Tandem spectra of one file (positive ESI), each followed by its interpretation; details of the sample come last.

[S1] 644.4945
1) 303.327|4
2) 217.035|22 "C8H9O7+"
3) 177.112|10 "C8H17O4+"
4) 133.086|48 "C6H13O3+"
5) 89.060|100 "C4H9O2+"
6) 87.044|6 "C4H7O2+"
7) 74.097|18
Best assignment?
Tentatively CCCCCCCCCCCCOCCOCCOCCOCCOCCOCCOCCOCCOCCOCCO or a related isomer (C32H66O11, [M+NH4]+). Class: Organooxygen compounds. Estimated probability 0.64. Retention time: 10.3 min.
Possible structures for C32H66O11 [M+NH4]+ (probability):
  CCCCCCCCCCCCOCCOCCOCCOCCOCCOCCOCCOCCOCCOCCO (0.64)
  none of these (0.36)

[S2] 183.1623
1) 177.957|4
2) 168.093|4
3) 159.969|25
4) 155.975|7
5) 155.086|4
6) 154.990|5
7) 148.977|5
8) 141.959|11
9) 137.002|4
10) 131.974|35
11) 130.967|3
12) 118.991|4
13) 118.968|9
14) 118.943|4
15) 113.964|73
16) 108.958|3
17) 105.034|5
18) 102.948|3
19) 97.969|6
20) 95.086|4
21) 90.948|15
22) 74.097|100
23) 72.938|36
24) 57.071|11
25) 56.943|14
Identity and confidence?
Fragments with one fitting formula: 74.097 C4H12N+. Retention time: 10.1 min.

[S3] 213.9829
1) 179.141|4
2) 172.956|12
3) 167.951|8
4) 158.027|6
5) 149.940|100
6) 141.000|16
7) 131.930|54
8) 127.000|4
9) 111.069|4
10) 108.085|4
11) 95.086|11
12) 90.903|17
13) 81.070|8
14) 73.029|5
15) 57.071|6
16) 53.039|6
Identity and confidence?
Likely inorganic or metal-containing ion. A better scan would help confirm this. Estimated probability 0.78. Retention time: 10.1 min.

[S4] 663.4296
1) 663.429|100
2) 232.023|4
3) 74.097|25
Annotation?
The ion is C32H64NaO12+. This ion alone may not settle the call. Retention time: 10.2 min.

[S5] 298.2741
1) 284.031|100
2) 282.053|14
3) 267.999|26
4) 263.236|22
5) 135.116|17 "C10H15+"
6) 95.086|43 "C7H11+"
7) 81.070|43 "C6H9+"
8) 74.097|32
9) 73.047|20
10) 71.086|42 "C5H11+"
11) 69.071|35 "C5H9+"
12) 57.070|31 "C4H9+"
13) 56.976|12
What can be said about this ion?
The ion is C18H36NO2+. Estimated probability 1.00. Retention time: 10.2 min.

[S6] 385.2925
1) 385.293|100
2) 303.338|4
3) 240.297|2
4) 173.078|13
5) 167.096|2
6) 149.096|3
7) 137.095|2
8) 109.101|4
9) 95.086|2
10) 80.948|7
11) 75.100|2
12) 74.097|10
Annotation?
The ion is C20H42NaO5+. This ion alone may not settle the call. Retention time: 10.2 min.

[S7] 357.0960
1) 357.094|18 "C19H22BrN2+ (precursor)"
2) 315.049|63
3) 314.041|76
4) 299.018|49 "C15H12BrN2+ (C4H10 lost)"
5) 278.178|20 "C19H22N2+•"
6) 263.154|12 "C18H19N2+ (CH3Br lost)"
7) 236.131|100 "C16H16N2+•"
8) 235.123|6 "C16H15N2+"
9) 221.108|17 "C15H13N2+"
Best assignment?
Ion formula probably C19H22BrN2+. Estimated probability 0.61. Retention time: 10.4 min.

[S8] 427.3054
1) 427.302|8 "C24H43O6+ (precursor)"
2) 315.179|11
3) 303.328|11
4) 277.217|11 "C18H29O2+"
5) 236.990|11
6) 233.190|14 "C16H25O+"
7) 230.957|6
8) 217.848|31
9) 209.117|6
10) 181.084|7
11) 177.113|6
12) 165.091|36 "C10H13O2+"
13) 147.080|17 "C10H11O+"
14) 138.038|4
15) 135.081|16 "C9H11O+"
16) 133.102|5 "C10H13+"
17) 133.086|35
18) 121.065|100 "C8H9O+"
19) 119.086|6 "C9H11+"
20) 110.009|6
21) 107.086|7 "C8H11+"
22) 105.034|6 "C7H5O+"
23) 93.071|11 "C7H9+"
24) 89.060|92
25) 81.071|5 "C6H9+"
26) 74.097|20
27) 57.071|88 "C4H9+"
28) 55.064|6
Best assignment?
Tentatively CC(C)(C)CC(C)(C)c1ccc(OCCOCCOCCOCCOCCO)cc1 (C24H42O6, [M+H]+). Class: Benzene and substituted derivatives. Estimated probability 0.66. Retention time: 10.0 min.
Possible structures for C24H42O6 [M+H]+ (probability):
  CC(C)(C)CC(C)(C)c1ccc(OCCOCCOCCOCCOCCO)cc1 (0.66)
  none of these (0.34)

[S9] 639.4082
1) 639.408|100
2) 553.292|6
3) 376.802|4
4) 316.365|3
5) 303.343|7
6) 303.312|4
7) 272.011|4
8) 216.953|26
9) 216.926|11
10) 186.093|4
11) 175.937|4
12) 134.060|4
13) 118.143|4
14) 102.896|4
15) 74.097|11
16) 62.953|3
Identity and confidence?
The ion is C33H60NaO10+. This ion alone may not settle the call. Retention time: 10.3 min.

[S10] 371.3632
1) 210.975|11
2) 165.054|10
3) 135.851|7
4) 95.086|10 "C7H11+"
5) 80.948|7
6) 74.097|100 "C4H12N+"
7) 57.071|20 "C4H9+"
What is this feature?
Ion formula probably C22H47N2O2+. Estimated probability 0.86. Retention time: 10.2 min.

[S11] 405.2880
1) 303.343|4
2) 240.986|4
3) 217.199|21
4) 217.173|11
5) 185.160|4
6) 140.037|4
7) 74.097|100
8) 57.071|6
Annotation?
Fragments with one fitting formula: 74.097 C4H12N+, 57.071 C4H9+. Retention time: 10.2 min.

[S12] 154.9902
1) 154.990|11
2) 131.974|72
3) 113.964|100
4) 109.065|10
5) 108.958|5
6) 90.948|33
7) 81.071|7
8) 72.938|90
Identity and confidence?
Likely inorganic or metal-containing ion. Estimated probability 0.80. Retention time: 10.3 min.

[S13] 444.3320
1) 315.180|44
2) 277.216|18
3) 271.154|4
4) 233.190|21 "C16H25O+"
5) 227.128|4
6) 209.117|17 "C12H17O3+"
7) 177.112|9
8) 165.091|48 "C10H13O2+"
9) 147.080|13 "C10H11O+"
10) 133.086|53
11) 121.065|83 "C8H9O+"
12) 93.070|8 "C7H9+"
13) 89.060|100
14) 87.045|5 "C4H7O2+"
15) 74.097|8
16) 57.071|82 "C4H9+"
Best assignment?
Likely CC(C)(C)CC(C)(C)c1ccc(OCCOCCOCCOCCOCCO)cc1 (C24H42O6, [M+NH4]+). Estimated probability 0.77. Retention time: 10.0 min.
Possible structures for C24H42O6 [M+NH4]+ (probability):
  CC(C)(C)CC(C)(C)c1ccc(OCCOCCOCCOCCOCCO)cc1 (0.77)
  none of these (0.23)

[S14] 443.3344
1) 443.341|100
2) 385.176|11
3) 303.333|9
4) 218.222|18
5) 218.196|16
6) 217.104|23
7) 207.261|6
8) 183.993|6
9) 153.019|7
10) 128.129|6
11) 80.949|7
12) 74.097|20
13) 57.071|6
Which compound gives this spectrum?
Fragments with one fitting formula: 74.097 C4H12N+. Retention time: 10.3 min.

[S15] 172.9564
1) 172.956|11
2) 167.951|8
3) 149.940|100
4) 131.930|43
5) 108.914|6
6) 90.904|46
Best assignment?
Likely inorganic or metal-containing ion. Estimated probability 0.80. Retention time: 10.1 min.

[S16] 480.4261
1) 124.843|5
2) 74.097|100
3) 57.070|11 "C4H9+"
4) 51.016|5
What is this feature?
Ion formula probably C26H58NO6+. Class: Organooxygen compounds. A better scan would help confirm this. Estimated probability 0.85. Retention time: 10.2 min.

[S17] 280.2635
1) 280.264|21 "C18H34NO+ (precursor)"
2) 263.236|25
3) 245.226|26 "C18H29+ (H2O + NH3 lost)"
4) 161.132|18
5) 147.117|22 "C11H15+"
6) 135.117|16 "C10H15+"
7) 133.101|26 "C10H13+"
8) 123.117|25 "C9H15+"
9) 121.101|19 "C9H13+"
10) 119.086|16 "C9H11+"
11) 114.091|14 "C6H12NO+"
12) 111.081|13 "C7H11O+"
13) 109.102|56 "C8H13+"
14) 107.086|21 "C8H11+"
15) 105.070|14 "C8H9+"
16) 100.076|15 "C5H10NO+"
17) 97.102|36 "C7H13+"
18) 97.065|15 "C6H9O+"
19) 95.086|97 "C7H11+"
20) 93.071|17 "C7H9+"
21) 83.086|57 "C6H11+"
22) 81.070|100 "C6H9+"
23) 79.055|15 "C6H7+"
24) 71.086|14 "C5H11+"
25) 69.071|81 "C5H9+"
26) 67.055|56 "C5H7+"
27) 57.071|33 "C4H9+"
28) 55.055|39 "C4H7+"
Which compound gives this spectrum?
A weak lead: FA 18:2 amide, C18H33NO, [M+H]+. Estimated probability 0.66. Retention time: 10.2 min.

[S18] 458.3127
1) 303.312|4
2) 218.921|16
3) 167.056|4
4) 87.045|4
5) 74.097|100
6) 57.071|15 "C4H9+"
What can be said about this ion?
Ion formula probably C24H44NO7+. A better scan would help confirm this. Estimated probability 0.75. Retention time: 10.1 min.

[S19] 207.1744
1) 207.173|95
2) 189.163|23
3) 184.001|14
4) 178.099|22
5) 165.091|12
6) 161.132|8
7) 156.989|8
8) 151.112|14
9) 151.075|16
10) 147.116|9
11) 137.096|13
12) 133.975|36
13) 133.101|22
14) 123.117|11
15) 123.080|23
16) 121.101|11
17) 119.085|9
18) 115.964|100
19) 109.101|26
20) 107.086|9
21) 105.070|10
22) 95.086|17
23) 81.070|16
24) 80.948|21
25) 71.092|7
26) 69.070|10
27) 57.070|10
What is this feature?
Losses from the precursor: C4H8 to 151.112. Fragments with one fitting formula: 151.112 C10H15O+, 137.096 C9H13O+, 133.101 C10H13+, 123.117 C9H15+, 109.101 C8H13+, 107.086 C8H11+, 105.070 C8H9+, 95.086 C7H11+, 81.070 C6H9+, 69.070 C5H9+, 57.070 C4H9+. Retention time: 10.1 min.

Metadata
Source given for the study: environmental samples
Instrument: Q Exactive
Method: LC-MS/MS positive mode, Q Exactive
Material: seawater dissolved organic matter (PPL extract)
Setting: CTD cast seawater
Title: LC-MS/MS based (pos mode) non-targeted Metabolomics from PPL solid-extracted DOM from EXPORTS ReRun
